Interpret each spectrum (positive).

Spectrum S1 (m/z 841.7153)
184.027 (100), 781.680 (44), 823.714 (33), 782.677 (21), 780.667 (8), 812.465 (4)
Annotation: Best ion formula, uncertain: C49H98N2O6P+. A better scan would help confirm this. Retention 24.4 min.

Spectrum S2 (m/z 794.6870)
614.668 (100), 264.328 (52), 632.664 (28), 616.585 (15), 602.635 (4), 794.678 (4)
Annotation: Composition C48H92NO7+; not identified further. A better scan would help confirm this. Retention 24.5 min.

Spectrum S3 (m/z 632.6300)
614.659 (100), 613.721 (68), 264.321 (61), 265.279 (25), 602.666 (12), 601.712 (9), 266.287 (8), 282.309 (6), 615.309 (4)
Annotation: Reads as inorganic or metal-containing ion. A better scan would help confirm this. (p = 0.78). Retention 24.5 min.

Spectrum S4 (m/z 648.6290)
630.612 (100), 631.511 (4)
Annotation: Composition C42H82NO3+; not identified further. Retention 24.5 min.

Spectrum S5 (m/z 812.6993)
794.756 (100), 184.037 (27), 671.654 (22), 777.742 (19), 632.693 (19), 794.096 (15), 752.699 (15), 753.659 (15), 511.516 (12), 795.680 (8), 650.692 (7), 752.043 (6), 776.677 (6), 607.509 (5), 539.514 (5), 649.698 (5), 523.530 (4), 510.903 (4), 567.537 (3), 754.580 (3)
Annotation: Best ion formula, uncertain: C48H94NO8+. A better scan would help confirm this. Retention 24.7 min.

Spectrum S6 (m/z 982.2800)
429.115 (100), 505.106 (80), 431.091 (70, C28H15O5+), 281.032 (63), 503.064 (63), 430.090 (56, C21H18O10+•), 504.114 (52, C23H22NO12+), 355.072 (49, C8H19O15+), 965.191 (34), 282.036 (29), 357.073 (29), 282.998 (27), 356.115 (23), 341.008 (22), 342.051 (16, C6H16NO15+), 299.013 (16, C7H9NO12+•), 343.057 (12), 964.197 (11), 267.021 (10), 415.030 (10, C19H11O11+), 300.074 (7), 301.012 (7), 221.145 (7), 265.075 (7), 325.036 (6, C17H9O7+), 359.096 (6, C15H19O10+), 327.044 (5), 417.095 (5)
Annotation: Best ion formula, uncertain: C43H52NO25+. A better scan would help confirm this. (p = 0.75). Retention 24.7 min.

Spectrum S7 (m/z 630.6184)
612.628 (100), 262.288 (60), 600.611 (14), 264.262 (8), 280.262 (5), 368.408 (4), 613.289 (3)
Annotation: Composition C42H80NO2+; not identified further. A better scan would help confirm this. Some main peaks are unassigned, so the spectrum may be mixed. Retention 24.7 min.

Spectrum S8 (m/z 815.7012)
184.052 (100), 797.687 (26, C47H94N2O5P+ (H2O lost)), 653.697 (4)
Annotation: Probably SM 42:1;O2, C47H95N2O6P, as [M+H]+. (p = 0.71). Retention 24.8 min.

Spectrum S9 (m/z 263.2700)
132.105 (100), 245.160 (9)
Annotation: Best ion formula, uncertain: C14H35N2O2+. A better scan would help confirm this. Some main peaks are unassigned, so the spectrum may be mixed. Retention 24.8 min.

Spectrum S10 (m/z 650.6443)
632.635 (100, C42H82NO2+ (H2O lost)), 284.295 (33, C18H38NO+), 266.285 (17, C18H36N+), 650.645 (16, precursor), 302.306 (8, C18H40NO2+), 614.624 (6, C42H80NO+ (2 H2O lost)), 300.290 (5, C18H38NO2+), 282.280 (3), 268.300 (3)
Annotation: Tentatively the lipid Cer 42:1;O2 (C42H83NO3, [M+H]+). (p = 0.67). Retention 24.8 min.

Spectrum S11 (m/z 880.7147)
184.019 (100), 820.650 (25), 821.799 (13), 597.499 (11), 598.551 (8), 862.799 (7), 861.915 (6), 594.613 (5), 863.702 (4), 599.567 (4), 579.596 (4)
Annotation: Best ion formula, uncertain: C52H99NO7P+. A better scan would help confirm this. Retention 24.9 min.

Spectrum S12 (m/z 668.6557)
650.646 (100, C42H84NO3+ (H2O lost)), 282.280 (72, C18H36NO+), 300.290 (71, C18H38NO2+), 311.295 (54, C20H39O2+), 283.264 (52, C18H35O2+), 264.269 (48, C18H34N+), 632.635 (26, C42H82NO2+ (2 H2O lost)), 318.301 (25, C18H40NO3+), 368.389 (22, C24H50NO+), 265.253 (18, C18H33O+), 252.269 (5, C17H34N+), 95.085 (4, C7H11+), 270.280 (4), 109.101 (3)
Annotation: Probably Cer 42:0;O3, C42H85NO4, as [M+H]+. (p = 0.75). Retention 24.9 min.

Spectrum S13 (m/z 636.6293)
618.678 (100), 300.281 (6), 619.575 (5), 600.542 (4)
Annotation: Composition C41H82NO3+; not identified further. A better scan would help confirm this. Some main peaks are unassigned, so the spectrum may be mixed. Retention 25.0 min.

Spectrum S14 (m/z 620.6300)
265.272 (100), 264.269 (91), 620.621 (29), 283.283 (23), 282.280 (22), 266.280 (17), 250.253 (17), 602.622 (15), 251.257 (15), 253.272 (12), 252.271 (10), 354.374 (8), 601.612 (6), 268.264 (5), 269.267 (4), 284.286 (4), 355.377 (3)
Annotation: Reads as inorganic or metal-containing ion. A better scan would help confirm this. (p = 0.78). Retention 25.0 min.

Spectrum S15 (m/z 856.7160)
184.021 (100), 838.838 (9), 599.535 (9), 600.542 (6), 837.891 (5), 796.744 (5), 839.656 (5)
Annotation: Best ion formula, uncertain: C50H99NO7P+. A better scan would help confirm this. Retention 25.1 min.

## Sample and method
MS platform: LTQ Velos ETD
Study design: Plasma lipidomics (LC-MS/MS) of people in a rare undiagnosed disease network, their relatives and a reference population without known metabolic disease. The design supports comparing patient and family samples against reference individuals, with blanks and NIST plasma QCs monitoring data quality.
Method: LC-MS/MS lipidomics positive mode
Run type: pooled QC
Study: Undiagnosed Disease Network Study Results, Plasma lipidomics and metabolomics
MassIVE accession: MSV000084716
